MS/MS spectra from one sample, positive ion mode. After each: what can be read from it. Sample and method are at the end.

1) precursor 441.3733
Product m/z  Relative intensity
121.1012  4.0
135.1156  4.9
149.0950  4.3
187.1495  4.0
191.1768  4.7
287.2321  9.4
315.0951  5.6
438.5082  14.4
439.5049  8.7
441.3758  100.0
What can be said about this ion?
Ion formula C30H49O2+; adduct and structure open. A better scan would help confirm this. It comes off at 9.0 min.

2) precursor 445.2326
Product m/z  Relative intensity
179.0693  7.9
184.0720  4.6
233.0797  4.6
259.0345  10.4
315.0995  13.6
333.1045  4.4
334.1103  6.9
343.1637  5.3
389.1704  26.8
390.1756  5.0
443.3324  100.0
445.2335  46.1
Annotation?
Tentative composition C20H39NaO7P+. It comes off at 9.7 min.

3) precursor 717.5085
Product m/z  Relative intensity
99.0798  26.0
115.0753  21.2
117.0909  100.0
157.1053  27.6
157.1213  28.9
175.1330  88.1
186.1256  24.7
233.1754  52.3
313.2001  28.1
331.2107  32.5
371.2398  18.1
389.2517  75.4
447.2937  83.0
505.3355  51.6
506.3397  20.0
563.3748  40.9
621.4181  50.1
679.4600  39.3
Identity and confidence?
Ranked ion formulas (unconfirmed): C39H74O9P+, score 0.43; C46H69O6+, score 0.17. It comes off at 9.2 min.

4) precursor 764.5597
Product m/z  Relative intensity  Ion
87.0441  36.0  C4H7O2+
99.0805  29.1  C6H11O+
101.0962  12.8  C6H13O+
108.0851  100.0
115.0751  47.5  C6H11O2+
117.0909  98.1  C6H13O2+
137.1069  49.1
157.1229  54.2  C9H17O2+
166.1287  19.4
173.1183  10.4  C9H17O3+
175.1331  93.6  C9H19O3+
176.1365  11.5
184.0728  19.5  C5H15NO4P+
233.1751  49.2  C12H25O4+
291.2194  11.5
309.2266  13.2
367.2667  14.6
425.3104  13.9  C28H41O3+
Best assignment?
Tentative composition C44H79NO7P+. A better scan would help confirm this. (p = 0.77). It comes off at 9.6 min.

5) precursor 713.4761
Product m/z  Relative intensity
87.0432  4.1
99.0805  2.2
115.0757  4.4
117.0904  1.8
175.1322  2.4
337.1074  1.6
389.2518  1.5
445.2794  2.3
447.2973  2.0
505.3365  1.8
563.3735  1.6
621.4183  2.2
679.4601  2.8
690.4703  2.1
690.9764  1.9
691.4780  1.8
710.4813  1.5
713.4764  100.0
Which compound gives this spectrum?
By mass alone: 87.0432 C4H7O2+. It comes off at 9.4 min.

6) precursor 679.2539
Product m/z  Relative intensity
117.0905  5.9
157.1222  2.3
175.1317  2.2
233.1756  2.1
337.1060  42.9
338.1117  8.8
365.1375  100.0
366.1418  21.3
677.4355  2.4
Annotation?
Ranked ion formulas (unconfirmed): C40H39O10+, score 0.20. It comes off at 8.9 min.

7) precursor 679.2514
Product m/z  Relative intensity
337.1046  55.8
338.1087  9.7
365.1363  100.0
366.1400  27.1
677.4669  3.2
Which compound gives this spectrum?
Ranked ion formulas (unconfirmed): C40H39O10+, score 0.11. It comes off at 9.3 min.

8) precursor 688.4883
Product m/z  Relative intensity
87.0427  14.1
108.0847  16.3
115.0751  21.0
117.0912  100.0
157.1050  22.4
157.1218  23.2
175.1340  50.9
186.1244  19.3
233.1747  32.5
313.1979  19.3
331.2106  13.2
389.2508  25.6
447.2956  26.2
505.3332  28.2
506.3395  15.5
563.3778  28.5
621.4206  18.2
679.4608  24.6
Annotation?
Ranked ion formulas (unconfirmed): C37H71NO8P+, score 0.15. By mass alone: 87.0427 C4H7O2+. It comes off at 9.0 min.

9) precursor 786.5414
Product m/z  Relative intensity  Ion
117.0907  4.6  C6H13O2+
157.1038  2.0
157.1225  1.8  C9H17O2+
175.1334  3.7  C9H19O3+
184.0734  4.8
186.1241  2.7  C11H17NNa+
215.1452  1.7  C15H19O+
233.1748  2.4  C12H25O4+
389.2500  3.9
447.2930  4.8
505.3344  4.2
506.3450  1.7
563.3767  4.7
621.4158  4.6
622.4202  1.5
679.4572  2.3
737.5004  2.2
786.5408  100.0  C44H78NNaO7P+ precursor
Identity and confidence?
Tentative composition C44H78NNaO7P+. This ion alone may not settle the call. (p = 0.77). It comes off at 9.6 min.

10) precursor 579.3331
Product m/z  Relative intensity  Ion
152.9959  8.1  C3H6O5P+
162.9799  14.2  C4H4O5P+
180.9913  50.4  C4H6O6P+
199.0015  11.6
216.9912  10.6  C7H6O6P+
219.0050  11.0  C7H8O6P+
235.0018  46.4
237.0540  8.1
244.9875  24.3  C8H6O7P+
262.9964  100.0
263.9983  9.7
319.0611  16.7
357.2624  27.2  C20H37O5+
375.1224  7.1
437.2292  27.7  C20H38O8P+
449.1969  7.9  C20H34O9P+
576.4141  11.1
577.3864  57.1
What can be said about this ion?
Tentative composition C28H52O10P+. A better scan would help confirm this. (p = 0.61). It comes off at 8.3 min.
Possible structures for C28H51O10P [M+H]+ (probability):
  CCCCOC(=O)CC(C(=O)OCCCC)P(=O)(OCCCC)C(CC(=O)OCCCC)C(=O)OCCCC (in silico), p=0.10
  not listed, p=0.90

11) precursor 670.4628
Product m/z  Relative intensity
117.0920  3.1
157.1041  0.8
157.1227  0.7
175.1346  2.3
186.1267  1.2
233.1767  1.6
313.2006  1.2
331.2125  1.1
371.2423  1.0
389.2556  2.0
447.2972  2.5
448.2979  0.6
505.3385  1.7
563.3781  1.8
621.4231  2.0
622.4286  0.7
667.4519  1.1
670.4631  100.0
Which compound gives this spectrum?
Ranked ion formulas (unconfirmed): C35H64N3O9+, score 0.10. It comes off at 8.8 min.

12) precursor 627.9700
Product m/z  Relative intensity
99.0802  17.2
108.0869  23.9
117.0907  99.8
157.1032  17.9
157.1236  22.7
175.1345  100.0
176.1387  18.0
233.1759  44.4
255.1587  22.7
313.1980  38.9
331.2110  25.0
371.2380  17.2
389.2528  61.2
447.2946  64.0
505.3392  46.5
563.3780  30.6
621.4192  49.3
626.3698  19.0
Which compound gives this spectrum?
Unassigned. It comes off at 8.6 min.

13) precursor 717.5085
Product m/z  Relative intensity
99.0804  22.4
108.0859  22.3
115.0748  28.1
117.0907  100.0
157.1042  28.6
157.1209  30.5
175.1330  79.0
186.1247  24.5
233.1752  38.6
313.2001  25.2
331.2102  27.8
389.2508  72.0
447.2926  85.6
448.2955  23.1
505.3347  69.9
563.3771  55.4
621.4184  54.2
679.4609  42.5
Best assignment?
Ranked ion formulas (unconfirmed): C46H69O6+, score 0.22. It comes off at 9.2 min.

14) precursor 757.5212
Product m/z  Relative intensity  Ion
117.0909  4.7  C6H13O2+
157.1039  2.2
175.1334  3.3  C9H19O3+
184.0731  5.8
186.1247  2.5  C11H17NNa+
233.1749  1.8
313.1978  1.7
331.2099  1.5
389.2498  3.6
447.2931  3.4
505.3349  3.4
506.3384  1.3
563.3778  3.3
564.3824  1.5
621.4183  3.9
679.4626  2.6
737.5028  1.9
757.5208  100.0  C42H75N2NaO6P+ precursor
Identity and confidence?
Tentative composition C42H75N2NaO6P+. This ion alone may not settle the call. (p = 0.81). It comes off at 9.4 min.

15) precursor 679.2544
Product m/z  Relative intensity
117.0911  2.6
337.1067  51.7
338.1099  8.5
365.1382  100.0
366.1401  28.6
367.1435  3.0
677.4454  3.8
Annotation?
Ranked ion formulas (unconfirmed): C40H39O10+, score 0.18. It comes off at 8.9 min.

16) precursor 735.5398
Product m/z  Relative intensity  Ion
79.0642  7.6
87.0437  36.0  C4H7O2+
97.0655  8.2  C6H9O+
99.0806  33.6  C6H11O+
108.0862  67.7
115.0752  41.4  C6H11O2+
117.0910  100.0  C6H13O2+
137.1065  33.0  C8H13N2+
157.1227  45.5  C9H17O2+
166.1281  13.8
175.1327  74.1  C9H19O3+
176.1375  8.9
184.0738  88.2  C5H15NO4P+
204.1577  7.9  C10H22NO3+
233.1751  39.0
291.2166  8.4
367.2657  12.3
591.5354  11.3
Identity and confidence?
Tentative composition C42H76N2O6P+. A better scan would help confirm this. (p = 0.80). It comes off at 9.4 min.

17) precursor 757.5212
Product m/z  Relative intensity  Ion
117.0906  4.5  C6H13O2+
157.1044  2.0
175.1342  4.5
184.0737  7.7
186.1248  3.2  C11H17NNa+
215.1454  1.5  C15H19O+
233.1757  1.8
331.2110  1.5
389.2513  3.1
445.2320  1.4
447.2920  4.1
505.3335  3.9
563.3770  3.3
621.4161  2.4
622.4232  1.4
679.4605  2.0
737.4984  2.1
757.5214  100.0  C42H75N2NaO6P+ precursor
Best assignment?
Tentative composition C42H75N2NaO6P+. This ion alone may not settle the call. (p = 0.73). It comes off at 9.4 min.

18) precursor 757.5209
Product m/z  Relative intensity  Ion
117.0912  3.4  C6H13O2+
157.1041  1.5
157.1227  1.2  C9H17O2+
175.1332  2.6  C9H19O3+
184.0728  2.7
186.1248  2.3  C11H17NNa+
233.1752  2.1
313.2000  1.3
389.2513  3.3
447.2929  4.1
505.3366  4.1
563.3753  3.6
564.3766  1.3
621.4158  2.8
622.4214  1.3
679.4596  2.2
737.5010  2.1
757.5208  100.0  C42H75N2NaO6P+ precursor
What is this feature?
Tentative composition C42H75N2NaO6P+. This ion alone may not settle the call. (p = 0.81). It comes off at 9.4 min.

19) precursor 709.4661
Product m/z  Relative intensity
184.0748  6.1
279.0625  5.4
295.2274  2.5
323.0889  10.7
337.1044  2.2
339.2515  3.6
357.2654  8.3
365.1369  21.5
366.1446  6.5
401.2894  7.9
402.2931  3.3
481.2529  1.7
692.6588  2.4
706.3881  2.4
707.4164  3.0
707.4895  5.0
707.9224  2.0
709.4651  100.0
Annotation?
Ranked ion formulas (unconfirmed): C36H70O11P+, score 0.10. It comes off at 8.6 min.

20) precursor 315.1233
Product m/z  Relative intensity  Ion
105.0332  35.0  C7H5O+
106.0370  2.9
149.0603  100.0  C9H9O2+
150.0642  11.9
Annotation?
[M+H]+ of C18H18O5; probably Diethylene glycol dibenzoate, O=C(OCCOCCOC(=O)c1ccccc1)c1ccccc1 or a near isomer. (p = 0.89). It comes off at 9.5 min.
Possible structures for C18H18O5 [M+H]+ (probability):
  Diethylene glycol dibenzoate, O=C(OCCOCCOC(=O)c1ccccc1)c1ccccc1, p=0.42
  not listed, p=0.58

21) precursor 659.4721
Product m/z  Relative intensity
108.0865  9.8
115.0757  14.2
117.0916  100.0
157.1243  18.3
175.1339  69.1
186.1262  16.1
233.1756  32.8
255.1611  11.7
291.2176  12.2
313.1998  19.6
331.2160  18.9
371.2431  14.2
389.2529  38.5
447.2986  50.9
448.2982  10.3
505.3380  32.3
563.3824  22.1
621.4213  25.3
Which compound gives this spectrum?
By mass alone: 157.1243 C9H17O2+. It comes off at 8.8 min.

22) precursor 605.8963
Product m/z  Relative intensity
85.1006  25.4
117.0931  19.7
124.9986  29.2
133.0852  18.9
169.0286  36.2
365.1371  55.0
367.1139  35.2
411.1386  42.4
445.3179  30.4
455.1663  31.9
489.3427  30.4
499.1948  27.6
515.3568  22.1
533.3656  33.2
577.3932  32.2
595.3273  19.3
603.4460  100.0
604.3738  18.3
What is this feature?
By mass alone: 117.0931 C6H13O2+, 85.1006 C6H13+. It comes off at 8.5 min.

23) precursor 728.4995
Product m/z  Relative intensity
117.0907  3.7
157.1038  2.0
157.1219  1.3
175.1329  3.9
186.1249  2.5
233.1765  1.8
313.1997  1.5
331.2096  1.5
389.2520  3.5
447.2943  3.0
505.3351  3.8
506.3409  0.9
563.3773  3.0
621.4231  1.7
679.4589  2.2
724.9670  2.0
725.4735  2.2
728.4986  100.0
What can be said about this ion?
Ranked ion formulas (unconfirmed): C39H70NO11+, score 0.09. It comes off at 9.2 min.

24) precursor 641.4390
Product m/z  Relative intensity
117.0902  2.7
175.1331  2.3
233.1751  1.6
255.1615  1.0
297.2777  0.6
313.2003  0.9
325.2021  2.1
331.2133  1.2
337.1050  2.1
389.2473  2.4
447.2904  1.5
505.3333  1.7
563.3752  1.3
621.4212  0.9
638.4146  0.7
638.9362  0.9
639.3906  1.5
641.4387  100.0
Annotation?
Unassigned. It comes off at 8.6 min.

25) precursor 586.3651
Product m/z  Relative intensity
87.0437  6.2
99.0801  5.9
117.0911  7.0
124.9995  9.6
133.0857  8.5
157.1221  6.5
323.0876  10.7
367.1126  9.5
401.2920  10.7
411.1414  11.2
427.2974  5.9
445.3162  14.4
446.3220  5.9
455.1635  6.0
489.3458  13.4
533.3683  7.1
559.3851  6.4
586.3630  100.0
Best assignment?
By mass alone: 87.0437 C4H7O2+. It comes off at 8.4 min.

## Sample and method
Species: Homo sapiens
Mass spectrometer: maXis
Preparation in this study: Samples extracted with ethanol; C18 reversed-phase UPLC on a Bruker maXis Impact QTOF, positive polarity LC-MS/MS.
Material: feces
Clinical group: healthy late preterm infant
Method: C18 RP-UPLC maXis Impact positive mode
MassIVE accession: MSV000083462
